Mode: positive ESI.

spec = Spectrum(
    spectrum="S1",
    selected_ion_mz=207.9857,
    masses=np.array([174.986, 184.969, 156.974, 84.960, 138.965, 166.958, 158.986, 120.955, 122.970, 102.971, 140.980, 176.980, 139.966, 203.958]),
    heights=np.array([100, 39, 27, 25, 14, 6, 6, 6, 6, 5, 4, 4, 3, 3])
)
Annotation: Reads as inorganic or metal-containing ion. Confidence 0.80. RT 4.1 min.

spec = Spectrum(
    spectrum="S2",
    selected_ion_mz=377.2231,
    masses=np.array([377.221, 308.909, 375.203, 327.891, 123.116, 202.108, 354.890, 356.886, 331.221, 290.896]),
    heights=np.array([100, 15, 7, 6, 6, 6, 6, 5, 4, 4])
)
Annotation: Ion formula probably C22H30N2NaO2+. This scan alone may not settle the call. RT 5.0 min.

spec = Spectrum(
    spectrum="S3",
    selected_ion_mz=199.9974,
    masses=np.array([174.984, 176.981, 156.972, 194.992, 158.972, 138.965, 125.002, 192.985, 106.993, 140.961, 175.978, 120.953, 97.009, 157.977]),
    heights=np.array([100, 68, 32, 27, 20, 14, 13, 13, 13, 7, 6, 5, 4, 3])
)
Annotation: Reads as inorganic or metal-containing ion. Confidence 0.80. RT 4.1 min.

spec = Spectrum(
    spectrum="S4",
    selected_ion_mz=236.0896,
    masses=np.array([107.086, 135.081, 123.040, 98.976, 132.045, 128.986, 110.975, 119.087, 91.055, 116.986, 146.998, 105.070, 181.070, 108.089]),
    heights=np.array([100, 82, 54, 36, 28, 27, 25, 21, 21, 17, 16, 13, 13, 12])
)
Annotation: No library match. Formula: undetermined. RT 5.8 min.

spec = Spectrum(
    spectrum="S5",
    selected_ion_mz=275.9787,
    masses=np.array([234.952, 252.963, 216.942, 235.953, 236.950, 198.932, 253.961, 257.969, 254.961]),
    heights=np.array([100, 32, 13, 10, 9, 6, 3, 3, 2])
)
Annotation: Reads as inorganic or metal-containing ion. Confidence 0.80. RT 3.9 min.

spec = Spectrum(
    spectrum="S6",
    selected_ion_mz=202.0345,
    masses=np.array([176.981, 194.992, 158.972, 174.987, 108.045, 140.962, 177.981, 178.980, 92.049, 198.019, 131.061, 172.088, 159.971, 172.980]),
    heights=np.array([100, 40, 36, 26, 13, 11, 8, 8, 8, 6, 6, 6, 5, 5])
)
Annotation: Reads as inorganic or metal-containing ion. Confidence 0.80. RT 3.8 min.

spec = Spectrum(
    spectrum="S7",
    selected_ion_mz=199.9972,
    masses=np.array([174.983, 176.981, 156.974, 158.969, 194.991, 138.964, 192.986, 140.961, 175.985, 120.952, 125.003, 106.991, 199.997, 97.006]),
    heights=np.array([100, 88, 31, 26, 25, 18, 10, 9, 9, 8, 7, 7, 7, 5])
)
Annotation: Reads as inorganic or metal-containing ion. Confidence 0.80. RT 4.6 min.

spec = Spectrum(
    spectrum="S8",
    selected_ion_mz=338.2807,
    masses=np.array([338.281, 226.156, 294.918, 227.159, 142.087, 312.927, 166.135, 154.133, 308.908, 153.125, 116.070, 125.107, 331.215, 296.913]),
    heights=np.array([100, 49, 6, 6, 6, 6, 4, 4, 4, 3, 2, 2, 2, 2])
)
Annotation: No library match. Ranked ion formulas (unconfirmed): C19H36N3O2+ (40% of fragment height). RT 4.9 min.

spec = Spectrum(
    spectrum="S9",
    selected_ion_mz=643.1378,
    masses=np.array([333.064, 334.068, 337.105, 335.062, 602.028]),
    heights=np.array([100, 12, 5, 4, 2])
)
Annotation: Ion formula probably C24H28N8NaO8S2+. Confidence 0.79. RT 3.9 min.

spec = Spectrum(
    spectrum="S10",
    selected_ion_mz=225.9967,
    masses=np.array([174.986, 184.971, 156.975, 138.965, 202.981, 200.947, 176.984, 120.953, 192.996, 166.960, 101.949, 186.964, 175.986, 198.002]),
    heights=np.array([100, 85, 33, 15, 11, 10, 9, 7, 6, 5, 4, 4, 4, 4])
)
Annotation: Reads as inorganic or metal-containing ion. Confidence 0.80. RT 4.1 min.

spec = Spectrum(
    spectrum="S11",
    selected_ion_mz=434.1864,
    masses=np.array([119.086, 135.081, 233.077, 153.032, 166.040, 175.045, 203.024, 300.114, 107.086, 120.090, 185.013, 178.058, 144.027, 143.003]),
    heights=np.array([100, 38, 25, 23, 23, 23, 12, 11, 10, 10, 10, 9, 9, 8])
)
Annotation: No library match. Formula: undetermined. RT 5.8 min.

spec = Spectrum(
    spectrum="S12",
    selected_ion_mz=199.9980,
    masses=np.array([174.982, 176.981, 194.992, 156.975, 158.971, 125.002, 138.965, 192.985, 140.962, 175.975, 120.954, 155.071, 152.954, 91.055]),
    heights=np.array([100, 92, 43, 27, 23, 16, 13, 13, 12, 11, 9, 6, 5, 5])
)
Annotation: Reads as inorganic or metal-containing ion. Confidence 0.80. RT 5.1 min.

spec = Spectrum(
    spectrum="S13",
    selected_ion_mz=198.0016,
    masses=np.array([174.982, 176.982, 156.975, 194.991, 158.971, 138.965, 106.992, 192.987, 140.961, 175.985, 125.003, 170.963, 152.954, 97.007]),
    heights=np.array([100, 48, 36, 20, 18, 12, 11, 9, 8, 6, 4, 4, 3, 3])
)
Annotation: Reads as inorganic or metal-containing ion. Confidence 0.80. RT 4.1 min.

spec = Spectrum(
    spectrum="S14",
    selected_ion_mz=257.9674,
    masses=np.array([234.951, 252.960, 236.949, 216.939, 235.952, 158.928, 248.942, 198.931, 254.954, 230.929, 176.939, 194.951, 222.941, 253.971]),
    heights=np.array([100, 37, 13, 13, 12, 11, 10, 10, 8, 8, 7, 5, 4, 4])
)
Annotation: Reads as inorganic or metal-containing ion. Confidence 0.80. RT 4.2 min.

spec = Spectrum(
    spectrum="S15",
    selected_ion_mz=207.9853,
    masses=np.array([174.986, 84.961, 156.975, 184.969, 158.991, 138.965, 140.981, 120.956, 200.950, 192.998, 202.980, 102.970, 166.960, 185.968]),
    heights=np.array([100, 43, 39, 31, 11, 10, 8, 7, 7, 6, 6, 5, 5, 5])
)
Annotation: Reads as inorganic or metal-containing ion. Confidence 0.80. RT 5.2 min.

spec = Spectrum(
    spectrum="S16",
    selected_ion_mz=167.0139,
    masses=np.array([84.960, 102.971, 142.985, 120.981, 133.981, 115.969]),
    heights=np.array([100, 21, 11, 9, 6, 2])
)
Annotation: Reads as inorganic or metal-containing ion. Confidence 0.80. RT 5.2 min.

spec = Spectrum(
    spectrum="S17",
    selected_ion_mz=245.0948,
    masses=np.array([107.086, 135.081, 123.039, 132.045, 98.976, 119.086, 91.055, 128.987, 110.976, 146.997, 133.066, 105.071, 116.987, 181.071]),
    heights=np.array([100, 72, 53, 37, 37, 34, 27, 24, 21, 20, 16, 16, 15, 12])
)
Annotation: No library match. Formula: undetermined. RT 5.7 min.

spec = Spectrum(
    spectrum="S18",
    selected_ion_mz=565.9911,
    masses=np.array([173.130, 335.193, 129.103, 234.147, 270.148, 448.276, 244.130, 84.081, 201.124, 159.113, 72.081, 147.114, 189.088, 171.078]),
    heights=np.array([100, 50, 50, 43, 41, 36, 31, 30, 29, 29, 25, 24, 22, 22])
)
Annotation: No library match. Formula: undetermined. RT 4.1 min.

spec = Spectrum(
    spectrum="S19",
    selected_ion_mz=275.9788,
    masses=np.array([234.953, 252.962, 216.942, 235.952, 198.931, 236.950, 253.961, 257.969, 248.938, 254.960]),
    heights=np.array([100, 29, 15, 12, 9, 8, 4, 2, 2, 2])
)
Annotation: Reads as inorganic or metal-containing ion. Confidence 0.80. RT 4.4 min.

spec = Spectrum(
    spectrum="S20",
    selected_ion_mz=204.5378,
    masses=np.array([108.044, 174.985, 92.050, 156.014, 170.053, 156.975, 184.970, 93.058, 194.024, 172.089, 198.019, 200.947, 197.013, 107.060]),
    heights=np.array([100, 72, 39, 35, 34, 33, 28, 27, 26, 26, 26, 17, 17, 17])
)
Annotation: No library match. Formula: undetermined. RT 3.9 min.

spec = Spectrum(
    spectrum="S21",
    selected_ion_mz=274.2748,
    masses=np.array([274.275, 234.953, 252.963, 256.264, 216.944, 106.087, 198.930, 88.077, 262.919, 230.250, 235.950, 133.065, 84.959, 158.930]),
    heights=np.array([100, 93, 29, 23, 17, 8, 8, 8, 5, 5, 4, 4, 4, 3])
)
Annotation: The ion is C16H36NO2+. Some main peaks are unassigned, so the spectrum may be mixed. RT 5.2 min.

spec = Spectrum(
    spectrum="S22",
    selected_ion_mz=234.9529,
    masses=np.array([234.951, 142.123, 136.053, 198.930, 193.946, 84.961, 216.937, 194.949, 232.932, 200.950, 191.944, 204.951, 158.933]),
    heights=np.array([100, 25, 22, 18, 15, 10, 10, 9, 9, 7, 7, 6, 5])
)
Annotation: Reads as inorganic or metal-containing ion. This scan alone may not settle the call. Confidence 0.78. RT 4.3 min.

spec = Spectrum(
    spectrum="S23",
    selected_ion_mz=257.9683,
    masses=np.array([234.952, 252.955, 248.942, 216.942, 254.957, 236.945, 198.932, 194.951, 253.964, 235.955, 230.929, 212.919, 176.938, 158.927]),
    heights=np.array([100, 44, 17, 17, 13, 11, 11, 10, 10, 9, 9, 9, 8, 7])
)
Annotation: Reads as inorganic or metal-containing ion. Confidence 0.80. RT 4.8 min.

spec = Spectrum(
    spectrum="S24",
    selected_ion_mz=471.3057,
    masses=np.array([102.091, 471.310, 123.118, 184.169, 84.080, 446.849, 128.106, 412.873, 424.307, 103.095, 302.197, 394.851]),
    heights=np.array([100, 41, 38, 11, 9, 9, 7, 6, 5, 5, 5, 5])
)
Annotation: Ion C24H43N2O7+, likely [M+H]+ of C24H42N2O7; structure open. Confidence 0.79. RT 4.7 min.
Annotated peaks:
m/z 471.310 C24H43N2O7+ (precursor)
m/z 302.197 C15H28NO5+
m/z 184.169 C11H22NO+
m/z 128.106 C7H14NO+
m/z 123.118 C9H15+
m/z 102.091 C5H12NO+
m/z 84.080 C5H10N+

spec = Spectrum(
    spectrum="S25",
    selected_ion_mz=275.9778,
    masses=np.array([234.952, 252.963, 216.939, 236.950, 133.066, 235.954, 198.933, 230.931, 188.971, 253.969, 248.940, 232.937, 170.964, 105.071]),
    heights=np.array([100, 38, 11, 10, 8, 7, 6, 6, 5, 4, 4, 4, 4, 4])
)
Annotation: Reads as inorganic or metal-containing ion. Confidence 0.80. RT 5.6 min.

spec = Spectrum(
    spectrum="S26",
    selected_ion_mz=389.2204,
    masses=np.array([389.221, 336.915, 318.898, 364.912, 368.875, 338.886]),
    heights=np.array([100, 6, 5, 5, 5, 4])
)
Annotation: Ion formula probably C23H30N2NaO2+. This scan alone may not settle the call. RT 5.4 min.

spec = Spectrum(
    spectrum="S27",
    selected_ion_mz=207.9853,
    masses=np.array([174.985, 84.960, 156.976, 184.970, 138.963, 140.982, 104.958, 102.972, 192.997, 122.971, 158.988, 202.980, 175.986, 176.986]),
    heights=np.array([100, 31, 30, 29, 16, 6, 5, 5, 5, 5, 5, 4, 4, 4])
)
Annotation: Reads as inorganic or metal-containing ion. Confidence 0.80. RT 4.6 min.

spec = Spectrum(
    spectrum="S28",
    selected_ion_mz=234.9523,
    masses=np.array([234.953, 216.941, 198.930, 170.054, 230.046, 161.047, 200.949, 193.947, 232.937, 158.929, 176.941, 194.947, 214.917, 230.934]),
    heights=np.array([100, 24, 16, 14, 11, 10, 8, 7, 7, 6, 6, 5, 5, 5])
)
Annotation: Reads as inorganic or metal-containing ion. Confidence 0.80. RT 3.8 min.

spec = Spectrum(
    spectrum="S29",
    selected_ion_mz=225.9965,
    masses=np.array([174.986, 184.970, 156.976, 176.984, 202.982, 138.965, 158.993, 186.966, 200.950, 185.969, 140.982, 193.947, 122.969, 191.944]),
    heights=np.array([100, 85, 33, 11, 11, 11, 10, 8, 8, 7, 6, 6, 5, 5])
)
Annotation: Reads as inorganic or metal-containing ion. Confidence 0.80. RT 4.6 min.

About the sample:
Sample origin: Mus musculus
Instrument: impact
Preparation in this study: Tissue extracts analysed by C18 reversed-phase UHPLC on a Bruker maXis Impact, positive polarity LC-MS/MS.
Treatment: Trichomonas colonization
Method: C18 RP-UHPLC positive maXis Impact
Material: uterus
